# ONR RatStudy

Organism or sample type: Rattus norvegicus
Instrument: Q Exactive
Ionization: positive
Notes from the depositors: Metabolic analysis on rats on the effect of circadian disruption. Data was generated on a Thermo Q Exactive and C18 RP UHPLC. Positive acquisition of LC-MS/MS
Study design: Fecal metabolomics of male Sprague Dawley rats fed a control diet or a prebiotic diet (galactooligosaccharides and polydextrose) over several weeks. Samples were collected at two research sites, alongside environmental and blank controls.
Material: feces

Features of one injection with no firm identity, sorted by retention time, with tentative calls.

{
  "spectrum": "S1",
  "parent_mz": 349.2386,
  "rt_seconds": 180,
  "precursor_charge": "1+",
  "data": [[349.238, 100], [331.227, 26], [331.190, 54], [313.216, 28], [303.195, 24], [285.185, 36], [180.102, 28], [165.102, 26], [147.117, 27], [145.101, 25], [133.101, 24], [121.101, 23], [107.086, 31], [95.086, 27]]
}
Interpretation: Neutral losses: H2O to 331.227. Small ions: 147.117 C11H15+, 145.101 C11H13+, 133.101 C10H13+, 121.101 C9H13+, 107.086 C8H11+, 95.086 C7H11+.

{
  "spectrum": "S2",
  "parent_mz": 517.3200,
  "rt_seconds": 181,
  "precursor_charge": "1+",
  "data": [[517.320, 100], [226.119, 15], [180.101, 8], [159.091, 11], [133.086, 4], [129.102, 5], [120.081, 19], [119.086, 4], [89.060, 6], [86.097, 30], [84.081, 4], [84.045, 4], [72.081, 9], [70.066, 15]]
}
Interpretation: Small ions: 159.091 C10H11N2+, 133.086 C6H13O3+, 120.081 C8H10N+, 119.086 C9H11+, 89.060 C4H9O2+, 86.097 C5H12N+, 84.081 C5H10N+, 84.045 C4H6NO+, 72.081 C4H10N+, 70.066 C4H8N+. Often a marker: 159.091 (tryptophan immonium), 120.081 (phenylalanine immonium), 89.060 (polyethylene glycol unit); isomers are possible.

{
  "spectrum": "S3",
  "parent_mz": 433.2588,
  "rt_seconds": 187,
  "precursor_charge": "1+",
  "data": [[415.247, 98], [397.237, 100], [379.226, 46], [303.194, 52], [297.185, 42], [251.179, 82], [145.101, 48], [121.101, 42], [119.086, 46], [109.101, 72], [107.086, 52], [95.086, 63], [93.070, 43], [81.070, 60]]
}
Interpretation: Formula candidates: C26H33N4O2+, score 0.08. Neutral losses: H2O to 415.247, 2 H2O to 397.237, 3 H2O to 379.226. Small ions: 145.101 C11H13+, 121.101 C9H13+, 119.086 C9H11+, 109.101 C8H13+, 107.086 C8H11+, 95.086 C7H11+, 93.070 C7H9+, 81.070 C6H9+.

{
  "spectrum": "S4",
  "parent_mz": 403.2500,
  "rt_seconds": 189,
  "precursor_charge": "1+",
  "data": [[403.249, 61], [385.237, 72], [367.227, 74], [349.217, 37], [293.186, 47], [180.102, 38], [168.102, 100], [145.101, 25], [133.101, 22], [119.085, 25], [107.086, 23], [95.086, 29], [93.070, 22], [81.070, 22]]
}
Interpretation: Neutral losses: 3 H2O to 349.217. Small ions: 145.101 C11H13+, 133.101 C10H13+, 119.085 C9H11+, 107.086 C8H11+, 95.086 C7H11+, 93.070 C7H9+, 81.070 C6H9+.

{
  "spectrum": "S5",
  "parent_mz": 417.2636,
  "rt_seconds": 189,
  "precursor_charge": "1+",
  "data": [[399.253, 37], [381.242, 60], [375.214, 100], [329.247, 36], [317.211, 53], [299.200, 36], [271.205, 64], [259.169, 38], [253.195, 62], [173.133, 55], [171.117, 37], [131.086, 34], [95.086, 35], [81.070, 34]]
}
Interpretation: Neutral losses: H2O to 399.253, 2 H2O to 381.242, C6H10O4 to 271.205. Small ions: 173.133 C13H17+, 171.117 C13H15+, 131.086 C10H11+, 95.086 C7H11+, 81.070 C6H9+.

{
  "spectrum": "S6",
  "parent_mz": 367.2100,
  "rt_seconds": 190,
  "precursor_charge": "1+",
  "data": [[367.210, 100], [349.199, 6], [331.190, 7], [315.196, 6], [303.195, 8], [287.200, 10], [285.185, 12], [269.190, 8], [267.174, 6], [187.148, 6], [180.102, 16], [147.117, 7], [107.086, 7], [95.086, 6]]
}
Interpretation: Neutral losses: H2O to 349.199, 2 H2O to 331.190, CH2O2 + H2O to 303.195, C6H12O6 to 187.148. Small ions: 147.117 C11H15+, 107.086 C8H11+, 95.086 C7H11+.

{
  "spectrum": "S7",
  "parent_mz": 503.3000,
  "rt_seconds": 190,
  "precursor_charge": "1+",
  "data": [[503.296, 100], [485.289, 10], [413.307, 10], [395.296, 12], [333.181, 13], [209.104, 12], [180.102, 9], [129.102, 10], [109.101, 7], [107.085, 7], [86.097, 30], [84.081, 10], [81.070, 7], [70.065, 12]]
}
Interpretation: Neutral losses: H2O to 485.289. Small ions: 109.101 C8H13+, 107.085 C8H11+, 86.097 C5H12N+, 84.081 C5H10N+, 81.070 C6H9+, 70.065 C4H8N+. Often a marker: 86.097 (leucine or isoleucine immonium), 84.081 (lysine or pipecolate immonium), 70.065 (proline immonium); isomers are possible.

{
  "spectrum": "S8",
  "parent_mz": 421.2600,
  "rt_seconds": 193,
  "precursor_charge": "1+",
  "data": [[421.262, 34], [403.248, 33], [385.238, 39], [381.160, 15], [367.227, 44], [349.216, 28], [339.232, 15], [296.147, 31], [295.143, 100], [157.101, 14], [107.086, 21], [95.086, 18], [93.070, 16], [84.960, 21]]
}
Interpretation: Formula candidates: C25H33N4O2+, score 0.58. The first would be C25H32N4O2 as [M+H]+. If C25H33N4O2+: peaks explained: 403.248 C25H31N4O+, 385.238 C25H29N4+, 339.232 C23H31O2+, 295.143 C18H19N2O2+, 157.101 C12H13+, 107.086 C8H11+, 95.086 C7H11+, 93.070 C7H9+. Neutral losses: H2O to 403.248, 2 H2O to 385.238.
